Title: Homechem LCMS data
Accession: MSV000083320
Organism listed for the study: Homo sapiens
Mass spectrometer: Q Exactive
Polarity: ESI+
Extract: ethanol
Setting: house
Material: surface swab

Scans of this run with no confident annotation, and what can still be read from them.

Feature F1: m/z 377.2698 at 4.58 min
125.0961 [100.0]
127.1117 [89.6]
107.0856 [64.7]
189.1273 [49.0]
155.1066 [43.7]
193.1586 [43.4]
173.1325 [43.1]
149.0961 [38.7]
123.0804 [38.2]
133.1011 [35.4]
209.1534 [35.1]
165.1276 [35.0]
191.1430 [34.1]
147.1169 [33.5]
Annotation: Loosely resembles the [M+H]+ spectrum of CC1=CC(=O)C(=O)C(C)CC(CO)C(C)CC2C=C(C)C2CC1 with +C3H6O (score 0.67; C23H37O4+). Ranked ion formulas (unconfirmed): C23H37O4+ (score 0.88, explains 100%). Under C23H37O4+: fragment formulas: 209.1534 C13H21O2+, 193.1586 C13H21O+, 191.1430 C13H19O+, 189.1273 C13H17O+, 173.1325 C13H17+, 165.1276 C11H17O+, 155.1066 C9H15O2+, 149.0961 C10H13O+, 147.1169 C11H15+, 133.1011 C10H13+, 127.1117 C8H15O+, 125.0961 C8H13O+, 123.0804 C8H11O+, 107.0856 C8H11+.

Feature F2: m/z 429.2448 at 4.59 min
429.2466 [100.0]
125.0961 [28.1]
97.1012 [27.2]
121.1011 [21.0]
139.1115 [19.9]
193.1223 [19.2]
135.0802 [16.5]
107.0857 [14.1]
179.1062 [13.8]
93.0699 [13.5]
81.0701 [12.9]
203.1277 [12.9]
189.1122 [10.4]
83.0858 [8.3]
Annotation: Ranked ion formulas (unconfirmed): C17H37N2O10+ (score 0.36, explains 93%). Small ions: 139.1115 C9H15O+, 125.0961 C8H13O+, 121.1011 C9H13+, 107.0857 C8H11+, 97.1012 C7H13+, 93.0699 C7H9+, 83.0858 C6H11+, 81.0701 C6H9+.

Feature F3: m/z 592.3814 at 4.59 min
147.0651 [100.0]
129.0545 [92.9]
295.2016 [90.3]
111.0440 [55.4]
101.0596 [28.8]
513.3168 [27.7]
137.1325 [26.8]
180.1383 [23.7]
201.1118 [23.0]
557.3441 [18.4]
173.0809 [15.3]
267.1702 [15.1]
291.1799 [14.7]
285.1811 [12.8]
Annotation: Ranked ion formulas (unconfirmed): C28H54N3O10+ (score 0.23, explains 97%); C31H55NNaO8+ (score 0.15, explains 93%). Mass differences fit H2O + NH3 to 557.3441. Small ions: 137.1325 C10H17+, 129.0545 C6H9O3+, 111.0440 C6H7O2+, 101.0596 C5H9O2+.

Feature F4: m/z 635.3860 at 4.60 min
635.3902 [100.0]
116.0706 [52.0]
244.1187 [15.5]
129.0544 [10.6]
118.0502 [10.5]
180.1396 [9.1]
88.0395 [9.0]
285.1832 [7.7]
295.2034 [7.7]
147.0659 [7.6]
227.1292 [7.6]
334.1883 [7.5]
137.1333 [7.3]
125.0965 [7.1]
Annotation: Small ions: 129.0544 C6H9O3+, 125.0965 C8H13O+, 118.0502 C4H8NO3+, 116.0706 C5H10NO2+, 88.0395 C3H6NO2+.

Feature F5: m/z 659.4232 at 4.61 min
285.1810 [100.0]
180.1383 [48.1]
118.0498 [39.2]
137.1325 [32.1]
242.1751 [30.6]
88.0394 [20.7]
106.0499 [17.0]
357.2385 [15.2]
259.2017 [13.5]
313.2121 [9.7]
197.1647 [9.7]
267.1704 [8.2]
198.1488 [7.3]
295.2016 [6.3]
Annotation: Ranked ion formulas (unconfirmed): C32H59N4O10+ (score 0.35, explains 100%). Small ions: 137.1325 C10H17+, 118.0498 C4H8NO3+, 106.0499 C3H8NO3+, 88.0394 C3H6NO2+.

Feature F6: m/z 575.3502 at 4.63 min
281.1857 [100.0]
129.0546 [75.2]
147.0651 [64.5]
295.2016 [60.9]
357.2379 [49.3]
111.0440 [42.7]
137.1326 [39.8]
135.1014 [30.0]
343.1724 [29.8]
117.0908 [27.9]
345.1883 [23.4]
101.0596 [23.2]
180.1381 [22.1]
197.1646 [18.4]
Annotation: Ion formula probably C28H51N2O10+. Confidence 0.59.
Peaks:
m/z 101.0596 C5H9O2+
m/z 111.0440 C6H7O2+
m/z 117.0908 C6H13O2+
m/z 129.0546 C6H9O3+
m/z 135.1014 C6H15O3+
m/z 137.1326 C10H17+
m/z 147.0651 C6H11O4+
m/z 180.1381 C11H18NO+
m/z 197.1646 C11H21N2O+
m/z 281.1857 C15H25N2O3+
m/z 295.2016 C16H27N2O3+
m/z 343.1724 C12H27N2O9+
m/z 357.2379 C18H33N2O5+

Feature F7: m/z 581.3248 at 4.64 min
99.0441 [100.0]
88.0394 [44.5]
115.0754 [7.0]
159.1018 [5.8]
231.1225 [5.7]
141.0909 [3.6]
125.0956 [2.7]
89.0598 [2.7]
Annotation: Small ions: 159.1018 C8H15O3+, 115.0754 C6H11O2+, 99.0441 C5H7O2+, 88.0394 C3H6NO2+.

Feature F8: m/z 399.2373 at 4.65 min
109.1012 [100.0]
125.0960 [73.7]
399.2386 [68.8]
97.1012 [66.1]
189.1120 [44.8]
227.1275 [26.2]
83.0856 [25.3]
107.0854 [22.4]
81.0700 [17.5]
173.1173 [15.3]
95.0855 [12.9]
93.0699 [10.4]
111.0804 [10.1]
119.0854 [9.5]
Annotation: Ion C21H35O7+, likely [M+H]+ of C21H34O7; structure open. Confidence 0.73.
Peaks:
m/z 81.0700 C6H9+
m/z 83.0856 C6H11+
m/z 93.0699 C7H9+
m/z 95.0855 C7H11+
m/z 97.1012 C7H13+
m/z 107.0854 C8H11+
m/z 109.1012 C8H13+
m/z 111.0804 C7H11O+
m/z 119.0854 C9H11+
m/z 125.0960 C8H13O+
m/z 173.1173 C9H17O3+
m/z 189.1120 C9H17O4+
m/z 227.1275 C12H19O4+
m/z 399.2386 precursor

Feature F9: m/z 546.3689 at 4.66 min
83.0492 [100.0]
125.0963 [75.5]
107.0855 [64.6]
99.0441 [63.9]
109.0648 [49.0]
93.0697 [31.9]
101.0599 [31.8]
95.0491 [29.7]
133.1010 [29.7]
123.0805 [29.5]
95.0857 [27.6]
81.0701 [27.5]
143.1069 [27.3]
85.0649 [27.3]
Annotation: Ranked ion formulas (unconfirmed): C34H48N3O3+ (score 0.35, explains 100%). Small ions: 143.1069 C8H15O2+, 133.1010 C10H13+, 125.0963 C8H13O+, 123.0805 C8H11O+, 109.0648 C7H9O+, 107.0855 C8H11+, 101.0599 C5H9O2+, 99.0441 C5H7O2+, 95.0857 C7H11+, 95.0491 C6H7O+, 93.0697 C7H9+, 85.0649 C5H9O+, 83.0492 C5H7O+, 81.0701 C6H9+.

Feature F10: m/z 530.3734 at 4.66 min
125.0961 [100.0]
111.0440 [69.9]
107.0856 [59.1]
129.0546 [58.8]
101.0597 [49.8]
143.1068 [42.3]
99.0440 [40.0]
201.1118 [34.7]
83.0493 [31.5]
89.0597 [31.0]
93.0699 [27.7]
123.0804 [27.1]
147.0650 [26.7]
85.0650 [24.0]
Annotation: Small ions: 143.1068 C8H15O2+, 129.0546 C6H9O3+, 125.0961 C8H13O+, 123.0804 C8H11O+, 111.0440 C6H7O2+, 107.0856 C8H11+, 101.0597 C5H9O2+, 99.0440 C5H7O2+, 93.0699 C7H9+, 89.0597 C4H9O2+, 85.0650 C5H9O+, 83.0493 C5H7O+.

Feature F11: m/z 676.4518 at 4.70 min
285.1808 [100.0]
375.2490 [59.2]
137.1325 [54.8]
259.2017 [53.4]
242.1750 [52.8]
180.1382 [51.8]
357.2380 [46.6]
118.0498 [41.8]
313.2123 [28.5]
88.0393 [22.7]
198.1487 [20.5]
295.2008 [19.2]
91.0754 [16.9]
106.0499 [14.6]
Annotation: Ranked ion formulas (unconfirmed): C37H62N3O8+ (score 0.27, explains 100%). Small ions: 137.1325 C10H17+, 118.0498 C4H8NO3+, 106.0499 C3H8NO3+, 91.0754 C4H11O2+, 88.0393 C3H6NO2+.

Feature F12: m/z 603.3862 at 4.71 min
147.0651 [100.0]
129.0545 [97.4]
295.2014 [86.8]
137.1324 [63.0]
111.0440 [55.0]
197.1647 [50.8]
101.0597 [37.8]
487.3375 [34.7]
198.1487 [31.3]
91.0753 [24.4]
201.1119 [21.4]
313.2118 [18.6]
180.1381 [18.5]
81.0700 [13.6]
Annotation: Ranked ion formulas (unconfirmed): C30H55N2O10+ (score 0.13, explains 100%). Small ions: 137.1324 C10H17+, 129.0545 C6H9O3+, 111.0440 C6H7O2+, 101.0597 C5H9O2+, 91.0753 C4H11O2+, 81.0700 C6H9+.

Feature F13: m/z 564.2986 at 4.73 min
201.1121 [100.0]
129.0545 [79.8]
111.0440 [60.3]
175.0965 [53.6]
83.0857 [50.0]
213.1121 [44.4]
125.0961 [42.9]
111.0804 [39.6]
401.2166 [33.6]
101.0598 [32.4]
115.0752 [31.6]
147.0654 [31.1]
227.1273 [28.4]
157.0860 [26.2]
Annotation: Ion C26H46NO12+, likely [M+NH4]+ of C26H42O12; structure open. Likely class: Carboxylic acids and derivatives. This scan alone may not settle the call. Confidence 0.90.
Peaks:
m/z 83.0857 C6H11+
m/z 101.0598 C5H9O2+
m/z 111.0440 C6H7O2+
m/z 111.0804 C7H11O+
m/z 115.0752 C6H11O2+
m/z 125.0961 C8H13O+
m/z 129.0545 C6H9O3+
m/z 147.0654 C6H11O4+
m/z 157.0860 C8H13O3+
m/z 175.0965 C8H15O4+
m/z 201.1121 C10H17O4+
m/z 213.1121 C11H17O4+
m/z 227.1273 C12H19O4+
m/z 401.2166 C20H33O8+
Candidates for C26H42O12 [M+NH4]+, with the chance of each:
O=C(O)CCCCC(=O)OCCCCOC(=O)CCCCC(=O)OCCCCOC(=O)CCCCC(=O)O (in silico) 0.16
other 0.84

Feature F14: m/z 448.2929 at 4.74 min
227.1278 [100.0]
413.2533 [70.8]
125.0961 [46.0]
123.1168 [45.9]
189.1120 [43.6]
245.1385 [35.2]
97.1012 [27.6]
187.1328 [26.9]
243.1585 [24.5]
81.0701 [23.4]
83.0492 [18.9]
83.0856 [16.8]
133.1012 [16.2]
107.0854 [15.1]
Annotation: Ion formula probably C22H42NO8+.
Peaks:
m/z 81.0701 C6H9+
m/z 83.0492 C5H7O+
m/z 83.0856 C6H11+
m/z 97.1012 C7H13+
m/z 107.0854 C8H11+
m/z 123.1168 C9H15+
m/z 125.0961 C8H13O+
m/z 133.1012 C10H13+
m/z 187.1328 C10H19O3+
m/z 189.1120 C9H17O4+
m/z 227.1278 C12H19O4+
m/z 243.1585 C13H23O4+
m/z 245.1385 C12H21O5+
m/z 413.2533 C22H37O7+

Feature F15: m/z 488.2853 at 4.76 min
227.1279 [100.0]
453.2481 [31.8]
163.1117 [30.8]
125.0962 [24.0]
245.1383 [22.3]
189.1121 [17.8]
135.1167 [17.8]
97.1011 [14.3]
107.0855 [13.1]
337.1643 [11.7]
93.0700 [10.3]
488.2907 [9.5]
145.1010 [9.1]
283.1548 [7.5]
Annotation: Ranked ion formulas (unconfirmed): C24H42NO9+ (score 0.80, explains 96%). The first would be C24H38O9 as [M+NH4]+. Under C24H42NO9+: assigned ions: 453.2481 C24H37O8+, 283.1548 C15H23O5+, 245.1383 C12H21O5+, 227.1279 C12H19O4+, 189.1121 C9H17O4+, 163.1117 C11H15O+, 145.1010 C11H13+, 135.1167 C10H15+, 125.0962 C8H13O+, 107.0855 C8H11+, 97.1011 C7H13+, 93.0700 C7H9+. Mass differences fit H2O + NH3 to 453.2481.

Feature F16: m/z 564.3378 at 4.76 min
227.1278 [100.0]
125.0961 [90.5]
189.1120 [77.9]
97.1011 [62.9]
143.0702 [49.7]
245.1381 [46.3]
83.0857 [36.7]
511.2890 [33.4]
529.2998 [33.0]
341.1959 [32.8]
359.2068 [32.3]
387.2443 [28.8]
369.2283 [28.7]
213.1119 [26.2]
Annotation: Ion formula probably C27H50NO11+.
Peaks:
m/z 83.0857 C6H11+
m/z 97.1011 C7H13+
m/z 125.0961 C8H13O+
m/z 143.0702 C7H11O3+
m/z 189.1120 C9H17O4+
m/z 213.1119 C11H17O4+
m/z 227.1278 C12H19O4+
m/z 245.1381 C12H21O5+
m/z 341.1959 C18H29O6+
m/z 359.2068 C18H31O7+
m/z 369.2283 C20H33O6+
m/z 511.2890 C27H43O9+
m/z 529.2998 C27H45O10+

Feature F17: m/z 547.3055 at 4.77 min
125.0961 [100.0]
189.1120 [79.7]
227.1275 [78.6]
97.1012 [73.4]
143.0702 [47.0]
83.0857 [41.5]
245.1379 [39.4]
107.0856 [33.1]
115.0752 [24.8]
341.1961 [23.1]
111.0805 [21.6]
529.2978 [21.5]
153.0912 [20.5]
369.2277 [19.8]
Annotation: Ranked ion formulas (unconfirmed): C34H43O6+ (score 0.88, explains 89%). Under C34H43O6+: assigned ions: 369.2277 C20H33O6+, 341.1961 C18H29O6+, 245.1379 C12H21O5+, 227.1275 C12H19O4+, 189.1120 C9H17O4+, 153.0912 C9H13O2+, 143.0702 C7H11O3+, 125.0961 C8H13O+, 115.0752 C6H11O2+, 111.0805 C7H11O+, 107.0856 C8H11+, 97.1012 C7H13+, 83.0857 C6H11+.

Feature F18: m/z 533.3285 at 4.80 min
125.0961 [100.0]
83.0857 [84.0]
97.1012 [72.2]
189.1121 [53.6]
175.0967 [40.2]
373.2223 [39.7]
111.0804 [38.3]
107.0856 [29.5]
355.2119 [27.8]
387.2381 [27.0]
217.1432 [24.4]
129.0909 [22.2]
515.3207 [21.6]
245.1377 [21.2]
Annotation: Ion formula probably C27H49O10+.
Peaks:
m/z 83.0857 C6H11+
m/z 97.1012 C7H13+
m/z 107.0856 C8H11+
m/z 111.0804 C7H11O+
m/z 125.0961 C8H13O+
m/z 129.0909 C7H13O2+
m/z 175.0967 C8H15O4+
m/z 189.1121 C9H17O4+
m/z 217.1432 C11H21O4+
m/z 245.1377 C12H21O5+
m/z 355.2119 C19H31O6+
m/z 373.2223 C19H33O7+
m/z 387.2381 C20H35O7+
m/z 515.3207 C27H47O9+

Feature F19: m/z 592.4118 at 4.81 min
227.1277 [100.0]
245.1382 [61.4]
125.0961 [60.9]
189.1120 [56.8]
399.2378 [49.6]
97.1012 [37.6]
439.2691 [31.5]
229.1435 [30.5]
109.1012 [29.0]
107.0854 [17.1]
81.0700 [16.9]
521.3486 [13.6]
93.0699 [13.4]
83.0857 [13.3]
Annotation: Small ions: 125.0961 C8H13O+, 109.1012 C8H13+, 107.0854 C8H11+, 97.1012 C7H13+, 93.0699 C7H9+, 83.0857 C6H11+, 81.0700 C6H9+.

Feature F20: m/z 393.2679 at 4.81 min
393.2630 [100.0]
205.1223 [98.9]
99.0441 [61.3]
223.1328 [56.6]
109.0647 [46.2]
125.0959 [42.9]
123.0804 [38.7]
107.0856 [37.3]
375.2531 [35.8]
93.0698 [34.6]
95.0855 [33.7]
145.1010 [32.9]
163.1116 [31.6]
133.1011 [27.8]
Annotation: Small ions: 163.1116 C11H15O+, 145.1010 C11H13+, 133.1011 C10H13+, 123.0804 C8H11O+, 109.0647 C7H9O+, 107.0856 C8H11+, 99.0441 C5H7O2+, 95.0855 C7H11+, 93.0698 C7H9+.

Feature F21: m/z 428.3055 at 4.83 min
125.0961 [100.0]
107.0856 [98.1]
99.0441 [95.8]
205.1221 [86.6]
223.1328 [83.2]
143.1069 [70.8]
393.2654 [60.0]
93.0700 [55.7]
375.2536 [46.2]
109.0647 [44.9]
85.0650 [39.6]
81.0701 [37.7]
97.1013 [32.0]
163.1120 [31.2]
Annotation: Small ions: 163.1120 C11H15O+, 143.1069 C8H15O2+, 125.0961 C8H13O+, 109.0647 C7H9O+, 107.0856 C8H11+, 99.0441 C5H7O2+, 97.1013 C7H13+, 93.0700 C7H9+, 85.0650 C5H9O+, 81.0701 C6H9+.

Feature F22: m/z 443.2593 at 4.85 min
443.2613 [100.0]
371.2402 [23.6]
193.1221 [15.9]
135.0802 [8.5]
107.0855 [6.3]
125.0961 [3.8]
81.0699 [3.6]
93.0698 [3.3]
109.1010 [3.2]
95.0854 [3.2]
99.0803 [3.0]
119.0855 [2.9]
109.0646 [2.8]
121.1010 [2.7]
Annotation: Small ions: 135.0802 C9H11O+, 125.0961 C8H13O+, 121.1010 C9H13+, 119.0855 C9H11+, 109.1010 C8H13+, 109.0646 C7H9O+, 107.0855 C8H11+, 99.0803 C6H11O+, 95.0854 C7H11+, 93.0698 C7H9+, 81.0699 C6H9+.

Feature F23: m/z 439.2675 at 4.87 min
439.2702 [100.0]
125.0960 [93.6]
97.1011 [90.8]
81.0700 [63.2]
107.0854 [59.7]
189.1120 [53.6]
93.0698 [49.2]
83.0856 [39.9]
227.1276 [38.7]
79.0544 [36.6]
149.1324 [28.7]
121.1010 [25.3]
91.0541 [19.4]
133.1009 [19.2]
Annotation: Ion formula probably C24H39O7+. Confidence 0.74.
Peaks:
m/z 79.0544 C6H7+
m/z 81.0700 C6H9+
m/z 83.0856 C6H11+
m/z 91.0541 C7H7+
m/z 93.0698 C7H9+
m/z 97.1011 C7H13+
m/z 107.0854 C8H11+
m/z 121.1010 C9H13+
m/z 125.0960 C8H13O+
m/z 133.1009 C10H13+
m/z 149.1324 C11H17+
m/z 189.1120 C9H17O4+
m/z 227.1276 C12H19O4+
m/z 439.2702 precursor

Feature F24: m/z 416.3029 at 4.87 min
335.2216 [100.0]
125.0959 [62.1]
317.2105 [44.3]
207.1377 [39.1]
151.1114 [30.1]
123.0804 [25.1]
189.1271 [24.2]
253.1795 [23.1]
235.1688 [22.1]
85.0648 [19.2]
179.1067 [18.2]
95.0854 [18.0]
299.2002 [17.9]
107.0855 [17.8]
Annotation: Small ions: 125.0959 C8H13O+, 123.0804 C8H11O+, 107.0855 C8H11+, 95.0854 C7H11+, 85.0648 C5H9O+.

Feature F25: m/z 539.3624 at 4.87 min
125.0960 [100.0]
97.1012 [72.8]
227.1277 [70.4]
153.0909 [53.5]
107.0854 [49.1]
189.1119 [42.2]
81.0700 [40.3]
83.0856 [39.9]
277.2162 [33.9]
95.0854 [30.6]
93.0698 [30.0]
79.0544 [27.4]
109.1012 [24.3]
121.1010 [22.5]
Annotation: Ranked ion formulas (unconfirmed): C27H57O6P2+ (score 0.79, explains 100%). The first would be C27H56O6P2 as [M+H]+. Under C27H57O6P2+: peaks explained: 277.2162 C18H29O2+, 153.0909 C9H13O2+, 125.0960 C8H13O+, 121.1010 C9H13+, 109.1012 C8H13+, 107.0854 C8H11+, 97.1012 C7H13+, 95.0854 C7H11+, 93.0698 C7H9+, 83.0856 C6H11+, 81.0700 C6H9+, 79.0544 C6H7+.

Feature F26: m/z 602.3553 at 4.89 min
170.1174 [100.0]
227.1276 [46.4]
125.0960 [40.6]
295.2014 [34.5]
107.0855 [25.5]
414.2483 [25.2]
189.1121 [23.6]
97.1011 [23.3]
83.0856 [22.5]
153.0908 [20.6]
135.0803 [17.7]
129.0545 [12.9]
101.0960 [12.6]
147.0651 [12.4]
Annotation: Ion formula probably C30H52NO11+. Confidence 0.67.
Peaks:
m/z 83.0856 C6H11+
m/z 97.1011 C7H13+
m/z 101.0960 C6H13O+
m/z 107.0855 C8H11+
m/z 125.0960 C8H13O+
m/z 129.0545 C6H9O3+
m/z 135.0803 C9H11O+
m/z 147.0651 C6H11O4+
m/z 153.0908 C9H13O2+
m/z 170.1174 C9H16NO2+
m/z 189.1121 C9H17O4+
m/z 227.1276 C12H19O4+
m/z 414.2483 C21H36NO7+

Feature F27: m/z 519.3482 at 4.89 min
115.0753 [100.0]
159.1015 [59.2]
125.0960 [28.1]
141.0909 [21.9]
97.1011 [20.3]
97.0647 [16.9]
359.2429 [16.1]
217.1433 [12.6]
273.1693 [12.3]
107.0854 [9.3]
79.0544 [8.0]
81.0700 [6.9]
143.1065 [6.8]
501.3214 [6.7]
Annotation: Small ions: 159.1015 C8H15O3+, 143.1065 C8H15O2+, 141.0909 C8H13O2+, 125.0960 C8H13O+, 115.0753 C6H11O2+, 107.0854 C8H11+, 97.1011 C7H13+, 97.0647 C6H9O+, 81.0700 C6H9+, 79.0544 C6H7+.

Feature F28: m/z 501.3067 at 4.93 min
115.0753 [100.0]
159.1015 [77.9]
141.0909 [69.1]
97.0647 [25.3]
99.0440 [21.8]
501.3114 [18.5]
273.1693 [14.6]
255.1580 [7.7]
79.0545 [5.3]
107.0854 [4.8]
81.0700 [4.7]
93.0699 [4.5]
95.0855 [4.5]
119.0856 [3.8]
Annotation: Ranked ion formulas (unconfirmed): C26H45O9+ (score 0.47, explains 100%). Small ions: 159.1015 C8H15O3+, 141.0909 C8H13O2+, 115.0753 C6H11O2+, 99.0440 C5H7O2+, 97.0647 C6H9O+, 79.0545 C6H7+.

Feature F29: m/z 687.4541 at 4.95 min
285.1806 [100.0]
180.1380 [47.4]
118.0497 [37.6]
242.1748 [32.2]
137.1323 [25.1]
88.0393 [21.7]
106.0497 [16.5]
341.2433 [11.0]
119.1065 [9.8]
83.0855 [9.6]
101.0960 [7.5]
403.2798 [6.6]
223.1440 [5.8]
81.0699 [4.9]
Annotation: Ion C34H63N4O10+, likely [M+H]+ of C34H62N4O10; structure open. Likely class: Carboxylic acids and derivatives. Confidence 0.82.
Peaks:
m/z 81.0699 C6H9+
m/z 83.0855 C6H11+
m/z 88.0393 C3H6NO2+
m/z 101.0960 C6H13O+
m/z 106.0497 C3H8NO3+
m/z 118.0497 C4H8NO3+
m/z 119.1065 C6H15O2+
m/z 137.1323 C10H17+
m/z 180.1380 C11H18NO+
m/z 223.1440 C12H19N2O2+
m/z 242.1748 C13H24NO3+
m/z 285.1806 C14H25N2O4+
m/z 341.2433 C18H33N2O4+
m/z 403.2798 C20H39N2O6+
Candidates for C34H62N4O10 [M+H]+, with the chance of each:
CC1(C)CC(NC(=O)OCCCCCCOC(=O)NC2CC(C)(C)CC(C)(CNC(=O)OCCO)C2)CC(C)(CNC(=O)OCCO)C1 (in silico) 0.15
CC1(C)CC(NC(=O)OCCO)CC(C)(CNC(=O)OCCCCCCOC(=O)NCC2(C)CC(NC(=O)OCCO)CC(C)(C)C2)C1 (in silico) 0.03
other 0.82
